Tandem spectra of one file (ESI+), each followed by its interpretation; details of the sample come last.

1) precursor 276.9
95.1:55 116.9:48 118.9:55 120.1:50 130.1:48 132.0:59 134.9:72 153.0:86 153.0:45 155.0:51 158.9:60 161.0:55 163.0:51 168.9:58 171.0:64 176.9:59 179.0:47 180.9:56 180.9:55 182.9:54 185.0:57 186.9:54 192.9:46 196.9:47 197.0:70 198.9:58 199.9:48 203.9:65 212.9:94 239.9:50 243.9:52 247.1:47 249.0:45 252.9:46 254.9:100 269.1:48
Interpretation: Likely inorganic or metal-containing ion. Confidence 0.65. RT = 102 s

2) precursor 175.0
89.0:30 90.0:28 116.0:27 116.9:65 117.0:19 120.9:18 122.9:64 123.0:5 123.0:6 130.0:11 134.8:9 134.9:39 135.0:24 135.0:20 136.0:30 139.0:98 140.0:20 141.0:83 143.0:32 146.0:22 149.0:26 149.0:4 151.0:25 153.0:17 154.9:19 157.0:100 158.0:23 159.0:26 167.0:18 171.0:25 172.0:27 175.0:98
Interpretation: Likely inorganic or metal-containing ion. Confidence 0.65. RT = 113 s

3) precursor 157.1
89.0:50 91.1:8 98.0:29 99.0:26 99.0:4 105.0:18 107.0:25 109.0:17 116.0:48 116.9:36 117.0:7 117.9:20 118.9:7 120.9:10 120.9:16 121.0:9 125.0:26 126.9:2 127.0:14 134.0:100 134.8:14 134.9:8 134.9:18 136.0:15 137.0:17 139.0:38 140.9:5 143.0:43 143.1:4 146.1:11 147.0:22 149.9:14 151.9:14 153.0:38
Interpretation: Ion formula probably C6H14NaO3+. The call may need more than this one scan. RT = 105 s

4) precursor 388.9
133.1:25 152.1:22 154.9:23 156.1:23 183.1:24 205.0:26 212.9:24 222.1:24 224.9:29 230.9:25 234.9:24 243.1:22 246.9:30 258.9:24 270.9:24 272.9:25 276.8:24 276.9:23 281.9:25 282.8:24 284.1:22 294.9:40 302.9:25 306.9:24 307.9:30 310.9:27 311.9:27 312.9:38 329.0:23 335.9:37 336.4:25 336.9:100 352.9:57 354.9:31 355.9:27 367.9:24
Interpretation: Likely inorganic or metal-containing ion. Confidence 0.65. RT = 118 s

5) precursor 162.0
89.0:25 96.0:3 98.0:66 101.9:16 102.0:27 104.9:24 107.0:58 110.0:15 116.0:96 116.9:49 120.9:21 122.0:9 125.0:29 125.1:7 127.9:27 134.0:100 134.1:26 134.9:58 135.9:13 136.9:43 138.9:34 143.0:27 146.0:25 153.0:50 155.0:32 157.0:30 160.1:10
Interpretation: Likely inorganic or metal-containing ion. Confidence 0.80. RT = 104 s

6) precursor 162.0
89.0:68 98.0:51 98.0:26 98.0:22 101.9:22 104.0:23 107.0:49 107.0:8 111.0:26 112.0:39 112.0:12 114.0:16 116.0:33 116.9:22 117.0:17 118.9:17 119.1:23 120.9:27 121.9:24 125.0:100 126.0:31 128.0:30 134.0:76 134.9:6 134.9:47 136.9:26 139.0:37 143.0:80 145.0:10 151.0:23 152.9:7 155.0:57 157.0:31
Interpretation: Likely inorganic or metal-containing ion. Confidence 0.80. RT = 107 s

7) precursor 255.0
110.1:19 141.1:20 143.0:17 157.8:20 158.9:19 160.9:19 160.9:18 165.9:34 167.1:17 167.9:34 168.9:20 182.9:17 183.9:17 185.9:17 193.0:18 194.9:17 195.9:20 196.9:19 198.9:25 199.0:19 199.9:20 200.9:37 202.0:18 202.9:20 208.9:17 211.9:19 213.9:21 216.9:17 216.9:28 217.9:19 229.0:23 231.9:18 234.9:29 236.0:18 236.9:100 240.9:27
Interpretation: Likely inorganic or metal-containing ion. Confidence 0.65. RT = 109 s

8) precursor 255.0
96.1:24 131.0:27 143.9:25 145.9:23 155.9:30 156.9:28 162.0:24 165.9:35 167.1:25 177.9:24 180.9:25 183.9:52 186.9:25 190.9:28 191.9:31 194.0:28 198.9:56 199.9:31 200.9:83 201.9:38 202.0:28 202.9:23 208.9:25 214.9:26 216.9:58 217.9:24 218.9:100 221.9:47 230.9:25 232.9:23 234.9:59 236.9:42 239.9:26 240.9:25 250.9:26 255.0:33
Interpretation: Likely inorganic or metal-containing ion. Confidence 0.65. RT = 104 s

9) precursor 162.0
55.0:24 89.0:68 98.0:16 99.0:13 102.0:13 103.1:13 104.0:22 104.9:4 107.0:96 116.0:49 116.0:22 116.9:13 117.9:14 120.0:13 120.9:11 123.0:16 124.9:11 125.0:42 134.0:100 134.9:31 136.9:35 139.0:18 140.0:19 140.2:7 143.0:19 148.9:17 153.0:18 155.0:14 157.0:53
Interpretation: Likely inorganic or metal-containing ion. A better scan would help confirm this. Confidence 0.78. RT = 103 s

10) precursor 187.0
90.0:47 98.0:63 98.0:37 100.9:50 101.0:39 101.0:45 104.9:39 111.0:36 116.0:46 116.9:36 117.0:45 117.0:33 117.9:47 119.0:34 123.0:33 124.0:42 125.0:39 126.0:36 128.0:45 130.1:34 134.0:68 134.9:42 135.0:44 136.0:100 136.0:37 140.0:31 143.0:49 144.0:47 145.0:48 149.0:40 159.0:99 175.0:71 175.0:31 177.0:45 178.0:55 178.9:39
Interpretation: Likely inorganic or metal-containing ion. Confidence 0.65. RT = 116 s

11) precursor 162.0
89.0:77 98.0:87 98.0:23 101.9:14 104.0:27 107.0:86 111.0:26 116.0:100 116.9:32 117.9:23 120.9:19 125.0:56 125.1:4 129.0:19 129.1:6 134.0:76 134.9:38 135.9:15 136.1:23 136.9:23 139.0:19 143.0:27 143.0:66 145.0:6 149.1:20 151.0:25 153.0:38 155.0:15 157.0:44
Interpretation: Likely inorganic or metal-containing ion. Confidence 0.80. RT = 111 s

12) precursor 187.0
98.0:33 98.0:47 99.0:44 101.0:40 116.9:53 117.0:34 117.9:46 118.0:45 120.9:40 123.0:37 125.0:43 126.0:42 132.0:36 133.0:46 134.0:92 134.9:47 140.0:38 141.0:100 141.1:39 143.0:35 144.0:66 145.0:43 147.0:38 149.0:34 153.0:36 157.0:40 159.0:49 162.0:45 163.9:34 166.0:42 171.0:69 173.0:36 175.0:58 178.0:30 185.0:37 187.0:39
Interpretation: Likely inorganic or metal-containing ion. Confidence 0.65. RT = 103 s

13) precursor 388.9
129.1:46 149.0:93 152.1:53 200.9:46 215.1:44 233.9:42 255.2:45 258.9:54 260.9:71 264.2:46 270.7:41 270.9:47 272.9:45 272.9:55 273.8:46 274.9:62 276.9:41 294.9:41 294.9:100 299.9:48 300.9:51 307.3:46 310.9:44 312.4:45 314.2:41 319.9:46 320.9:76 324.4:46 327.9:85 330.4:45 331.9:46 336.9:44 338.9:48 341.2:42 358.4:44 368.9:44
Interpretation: Likely inorganic or metal-containing ion. Confidence 0.65. RT = 117 s

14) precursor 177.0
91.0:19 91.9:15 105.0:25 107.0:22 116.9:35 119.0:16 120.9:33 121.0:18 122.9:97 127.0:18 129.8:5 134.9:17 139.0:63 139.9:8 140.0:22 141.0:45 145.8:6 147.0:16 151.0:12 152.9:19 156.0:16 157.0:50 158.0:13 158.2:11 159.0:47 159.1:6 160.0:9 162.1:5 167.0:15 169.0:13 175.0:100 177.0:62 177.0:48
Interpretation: Likely inorganic or metal-containing ion. Confidence 0.80. RT = 111 s

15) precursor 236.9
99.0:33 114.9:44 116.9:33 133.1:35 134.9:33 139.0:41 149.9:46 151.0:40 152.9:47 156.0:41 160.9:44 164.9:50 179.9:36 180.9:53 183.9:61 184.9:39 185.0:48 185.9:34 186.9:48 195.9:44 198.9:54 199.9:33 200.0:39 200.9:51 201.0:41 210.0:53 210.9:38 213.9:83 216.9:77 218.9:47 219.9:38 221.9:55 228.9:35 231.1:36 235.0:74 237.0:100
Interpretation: Likely inorganic or metal-containing ion. Confidence 0.65. RT = 110 s

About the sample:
Organism or sample type: Homo sapiens
Mass spectrometer: maXis
Method: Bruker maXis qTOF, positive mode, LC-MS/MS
Extract: ethyl acetate then methanol
Clinical group: cystic fibrosis
Material: sputum
Project: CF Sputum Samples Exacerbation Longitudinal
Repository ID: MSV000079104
